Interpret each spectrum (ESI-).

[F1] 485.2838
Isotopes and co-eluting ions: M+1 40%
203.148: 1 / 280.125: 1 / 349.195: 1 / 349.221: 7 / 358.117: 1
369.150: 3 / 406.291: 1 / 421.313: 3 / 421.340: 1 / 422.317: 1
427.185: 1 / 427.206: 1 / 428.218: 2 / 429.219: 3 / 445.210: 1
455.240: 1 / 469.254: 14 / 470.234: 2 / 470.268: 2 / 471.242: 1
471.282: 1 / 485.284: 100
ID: Ion formula probably C29H42O4P-. This scan alone may not settle the call. Retention 1.8 min. CE 20.

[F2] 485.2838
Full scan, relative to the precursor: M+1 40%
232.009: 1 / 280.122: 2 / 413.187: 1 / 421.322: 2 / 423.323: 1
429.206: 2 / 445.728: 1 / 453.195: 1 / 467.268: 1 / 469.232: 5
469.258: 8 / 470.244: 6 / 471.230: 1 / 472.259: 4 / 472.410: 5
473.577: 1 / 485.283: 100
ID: Ion formula probably C29H42O4P-. This scan alone may not settle the call. Retention 1.8 min. CE 20.

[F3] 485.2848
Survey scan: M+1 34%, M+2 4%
224.054: 1 / 280.123: 5 = C15H21O3P-• / 293.855: 1 / 316.091: 2 / 337.714: 1
342.287: 1 / 360.945: 1 / 372.147: 2 = C21H25O4P-• / 413.194: 1 / 414.186: 2
421.321: 2 / 429.234: 1 / 430.238: 1 / 455.233: 1 = C27H36O4P- (loss of C2H6) / 456.236: 1
469.250: 16 = C28H38O4P- (loss of CH4) / 470.232: 1 / 470.266: 6 / 471.247: 1 / 472.281: 1
485.285: 100 = C29H42O4P- (precursor)
ID: Tentatively CC(C)(C)c1cc2c(c(C(C)(C)C)c1)OP(=O)(O)Oc1c(cc(C(C)(C)C)cc1C(C)(C)C)C2 (C29H43O4P, [M-H]-). This scan alone may not settle the call. (p = 0.58). Retention 1.8 min. CE 20.
Candidates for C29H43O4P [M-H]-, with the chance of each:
- CC(C)(C)c1cc2c(c(C(C)(C)C)c1)OP(=O)(O)Oc1c(cc(C(C)(C)C)cc1C(C)(C)C)C2: 0.58
- something else: 0.42

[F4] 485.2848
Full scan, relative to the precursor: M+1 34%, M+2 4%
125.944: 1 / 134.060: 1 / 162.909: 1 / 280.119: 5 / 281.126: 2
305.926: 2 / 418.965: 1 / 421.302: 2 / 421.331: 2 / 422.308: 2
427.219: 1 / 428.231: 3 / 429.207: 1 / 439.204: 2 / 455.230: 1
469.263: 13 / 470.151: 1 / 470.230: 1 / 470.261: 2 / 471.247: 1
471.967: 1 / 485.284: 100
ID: Ion formula probably C29H42O4P-. This scan alone may not settle the call. Retention 1.8 min. CE 20.

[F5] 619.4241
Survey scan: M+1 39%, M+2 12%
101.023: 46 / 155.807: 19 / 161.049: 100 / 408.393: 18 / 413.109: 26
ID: Ion formula probably C36H59O8-. This scan alone may not settle the call. Some main peaks are unassigned, so the spectrum may be mixed. Retention 3.2 min. CE 20.

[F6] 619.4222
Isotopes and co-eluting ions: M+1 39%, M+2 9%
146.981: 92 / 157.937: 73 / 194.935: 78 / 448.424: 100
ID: Ion formula probably C36H59O8-. This scan alone may not settle the call. Some main peaks are unassigned, so the spectrum may be mixed. Retention 3.3 min. CE 20.

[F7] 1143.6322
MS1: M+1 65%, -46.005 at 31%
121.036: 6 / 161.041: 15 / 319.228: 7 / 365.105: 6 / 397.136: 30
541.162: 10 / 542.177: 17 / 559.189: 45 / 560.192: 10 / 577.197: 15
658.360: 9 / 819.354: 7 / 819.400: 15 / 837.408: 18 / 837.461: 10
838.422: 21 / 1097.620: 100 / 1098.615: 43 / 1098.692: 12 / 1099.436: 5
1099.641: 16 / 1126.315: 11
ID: Losses from the precursor: CO2 to 1099.641, CH3NO to 1098.615. No confident formula. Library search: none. Retention 3.4 min. CE 20.

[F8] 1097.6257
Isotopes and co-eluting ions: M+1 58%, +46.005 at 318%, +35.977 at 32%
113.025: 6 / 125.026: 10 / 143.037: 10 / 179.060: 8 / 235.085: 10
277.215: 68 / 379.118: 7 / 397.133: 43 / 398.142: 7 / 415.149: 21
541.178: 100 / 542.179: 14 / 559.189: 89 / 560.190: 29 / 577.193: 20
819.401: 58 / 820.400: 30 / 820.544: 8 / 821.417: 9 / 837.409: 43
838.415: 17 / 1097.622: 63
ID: Fragments with one fitting formula: 113.025 C5H5O3-. No confident formula. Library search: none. Retention 3.4 min. CE 20.

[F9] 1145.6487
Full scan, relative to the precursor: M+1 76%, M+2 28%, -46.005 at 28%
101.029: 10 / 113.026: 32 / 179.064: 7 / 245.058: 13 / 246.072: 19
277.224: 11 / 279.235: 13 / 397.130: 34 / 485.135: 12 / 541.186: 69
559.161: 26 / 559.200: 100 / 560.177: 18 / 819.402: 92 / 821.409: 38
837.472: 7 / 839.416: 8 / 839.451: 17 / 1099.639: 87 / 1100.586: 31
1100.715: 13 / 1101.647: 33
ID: Losses from the precursor: C2H7N to 1100.586, CH2O2 to 1099.639. No confident formula. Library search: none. Retention 3.6 min. CE 20.

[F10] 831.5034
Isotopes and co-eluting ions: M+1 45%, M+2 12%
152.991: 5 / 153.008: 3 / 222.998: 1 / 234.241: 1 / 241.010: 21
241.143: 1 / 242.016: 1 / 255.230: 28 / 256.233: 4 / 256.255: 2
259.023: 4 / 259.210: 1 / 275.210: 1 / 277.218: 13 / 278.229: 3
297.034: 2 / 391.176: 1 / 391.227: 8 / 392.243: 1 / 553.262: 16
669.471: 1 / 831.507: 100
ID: Ion formula C43H76O13P-; adduct and structure open. Retention 3.6 min. CE 20.

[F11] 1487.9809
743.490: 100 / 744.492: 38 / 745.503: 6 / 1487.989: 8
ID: Ion formula C80H145O20P2-; adduct and structure open. This ion alone may not settle the call. Some main peaks are unassigned, so the spectrum may be mixed. Retention 3.6 min. CE 20.

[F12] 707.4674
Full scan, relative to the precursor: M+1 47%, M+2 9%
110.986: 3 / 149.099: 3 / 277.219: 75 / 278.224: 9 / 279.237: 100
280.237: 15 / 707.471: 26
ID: Ion formula C40H68O8P-; adduct and structure open. This scan alone may not settle the call. Some main peaks are unassigned, so the spectrum may be mixed. Retention 3.7 min. CE 20.

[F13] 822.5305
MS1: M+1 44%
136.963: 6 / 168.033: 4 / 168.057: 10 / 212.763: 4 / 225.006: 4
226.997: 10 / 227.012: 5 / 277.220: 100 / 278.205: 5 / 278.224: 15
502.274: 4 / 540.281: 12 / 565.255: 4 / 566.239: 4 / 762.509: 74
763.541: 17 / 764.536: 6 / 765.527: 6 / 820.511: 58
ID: Ion formula C45H77NO10P-; adduct and structure open. Retention 3.7 min. CE 20.

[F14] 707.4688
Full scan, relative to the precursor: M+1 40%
256.229: 6 / 277.219: 100 = C18H29O2- / 278.202: 3 / 278.214: 12 / 278.236: 5
279.237: 73 / 280.219: 8 / 280.231: 17 / 429.250: 4 / 445.232: 10
707.460: 37 = C40H68O8P- (precursor)
ID: Ion C40H68O8P-, likely [M-H]- of C40H69O8P; structure open. Likely class: Glycerophospholipids. This scan alone may not settle the call. (p = 0.92). Retention 3.7 min. CE 20.
Candidates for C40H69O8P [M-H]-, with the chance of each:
- CCC=CCC=CCC=CCCCCCCCC(=O)OC(COC(=O)CCCCCCCC=CCC=CCCCCC)COP(=O)(O)OC: 0.26
- CCC=CCC=CCC=CCC=CCCCCCCC(=O)OC(COC(=O)CCCCCCCC=CCCCCCC)COP(=O)(O)OC: 0.08
- CCC=CCC=CCC=CCCCCCCCC(=O)OC(COC(=O)CCCCCCCC=CCC=CCCCC)COP(=O)(O)OCC: 0.05
- something else: 0.61

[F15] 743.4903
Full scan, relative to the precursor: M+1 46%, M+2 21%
152.998: 10 / 171.006: 7 = C3H8O6P- / 253.219: 5 = C16H29O2- / 255.234: 100 = C16H31O2- / 256.238: 20
277.214: 53 / 277.243: 3 / 278.226: 16 = C18H30O2-• / 279.236: 4 / 487.251: 4
505.268: 5 / 507.293: 3 / 743.488: 80 = C40H72O10P- (precursor)
ID: Ion formula C40H72O10P-; adduct and structure open. Likely class: Glycerophospholipids. This scan alone may not settle the call. (p = 0.98). Retention 3.7 min. CE 20.

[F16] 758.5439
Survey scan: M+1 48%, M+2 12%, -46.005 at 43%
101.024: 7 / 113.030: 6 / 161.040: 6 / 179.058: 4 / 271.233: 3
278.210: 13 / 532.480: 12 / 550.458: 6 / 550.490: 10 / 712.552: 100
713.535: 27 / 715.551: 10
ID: Ion formula C41H76NO11-; adduct and structure open. This scan alone may not settle the call. Retention 3.7 min. CE 20.

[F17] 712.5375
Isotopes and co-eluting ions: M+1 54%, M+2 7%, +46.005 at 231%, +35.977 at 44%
101.025: 21 = C4H5O3- / 113.025: 13 = C5H5O3- / 114.027: 3 / 119.032: 5 / 119.038: 10 = C7H5NO-•
161.046: 5 = C6H9O5- / 179.057: 5 = C6H11O6- / 225.228: 21 / 226.233: 5 / 237.219: 3
253.220: 4 / 271.223: 4 / 278.247: 8 = C18H32NO- / 296.264: 10 / 306.248: 5
532.473: 39 = C34H62NO3- (loss of C6H12O6) / 533.476: 15 / 533.515: 3 / 534.485: 3 / 550.488: 27 = C34H64NO4- (loss of C6H10O5)
551.485: 13 = C38H63O2- (loss of C2H11NO7) / 712.539: 100 = C40H74NO9- (precursor)
ID: Tentatively the lipid HexCer 34:2;O3 (C40H75NO9, [M-H]-). (p = 0.52). Retention 3.7 min. CE 20.

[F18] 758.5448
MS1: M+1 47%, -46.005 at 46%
101.026: 8 / 153.992: 9 / 179.062: 4 / 225.222: 4 = C15H29O- / 235.001: 3
238.233: 5 / 277.214: 5 / 279.237: 5 / 296.255: 3 / 501.023: 5
505.486: 6 / 532.465: 7 / 533.495: 4 / 535.504: 8 / 550.478: 5
552.507: 3 / 560.879: 4 / 712.540: 100 = C40H74NO9- (loss of CH2O2) / 712.761: 24 / 713.520: 21 = C40H73O10- (loss of CH3NO)
714.534: 3 / 714.638: 6
ID: Ion formula probably C41H76NO11-. Likely class: Sphingolipids. (p = 0.88). Retention 3.8 min. CE 20.

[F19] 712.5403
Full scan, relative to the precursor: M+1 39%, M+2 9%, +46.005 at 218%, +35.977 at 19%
101.024: 27 = C4H5O3- / 113.025: 11 = C5H5O3- / 119.036: 24 = C4H7O4- / 120.043: 5 / 131.027: 13
143.030: 6 / 179.059: 13 = C9H9NO3-• / 225.228: 20 / 270.238: 5 / 271.234: 8
278.249: 19 = C18H32NO- / 279.256: 4 / 296.262: 10 = C18H34NO2- / 297.254: 4 / 306.251: 10
532.474: 66 = C34H62NO3- (loss of C6H12O6) / 533.471: 29 = C38H61O- (loss of C2H13NO8) / 550.487: 31 = C34H64NO4- (loss of C6H10O5) / 550.688: 7 / 551.480: 8
551.505: 4 = C35H67O4- (loss of C5H7NO5) / 712.535: 100 = C40H74NO9- (precursor)
ID: Tentatively the lipid HexCer 34:2;O3 (C40H75NO9, [M-H]-). (p = 0.53). Retention 3.8 min. CE 20.

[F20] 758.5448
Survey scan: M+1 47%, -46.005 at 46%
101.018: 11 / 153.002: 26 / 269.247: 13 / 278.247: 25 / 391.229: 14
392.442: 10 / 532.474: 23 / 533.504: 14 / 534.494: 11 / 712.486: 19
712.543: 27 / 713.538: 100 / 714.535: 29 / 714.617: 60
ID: Ion formula C41H76NO11-; adduct and structure open. This scan alone may not settle the call. Retention 3.8 min. CE 20.

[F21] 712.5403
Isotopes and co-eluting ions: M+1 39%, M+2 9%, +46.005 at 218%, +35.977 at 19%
101.024: 20 = C4H5O3- / 113.019: 7 / 113.026: 6 / 119.040: 4 / 127.034: 5
161.046: 14 = C6H9O5- / 179.057: 6 = C6H11O6- / 225.210: 54 / 225.227: 16 / 266.248: 4 = C17H32NO-
270.243: 5 = C16H32NO2- / 271.234: 8 / 296.265: 28 / 324.255: 5 = C19H34NO3- / 515.468: 4 = C31H63O5- (loss of C9H11NO4)
532.473: 60 = C34H62NO3- (loss of C6H12O6) / 533.489: 30 / 534.483: 15 = C38H62O-• / 550.491: 28 / 551.487: 9 = C38H63O2- (loss of C2H11NO7)
702.917: 15 / 712.536: 100 = C40H74NO9- (precursor)
ID: Probably HexCer 34:2;O3, C40H75NO9, as [M-H]-. (p = 0.76). Retention 3.8 min. CE 20.

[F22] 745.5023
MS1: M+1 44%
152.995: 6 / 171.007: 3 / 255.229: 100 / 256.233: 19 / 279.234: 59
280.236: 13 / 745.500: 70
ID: Ion formula C40H74O10P-; adduct and structure open. This scan alone may not settle the call. Retention 3.8 min. CE 20.

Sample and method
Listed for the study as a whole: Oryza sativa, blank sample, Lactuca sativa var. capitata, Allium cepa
Acquired on: Waters Xevo G2 Q-Tof
Run details: tissue: pericarp; organism: Cucurbita maxima
Project: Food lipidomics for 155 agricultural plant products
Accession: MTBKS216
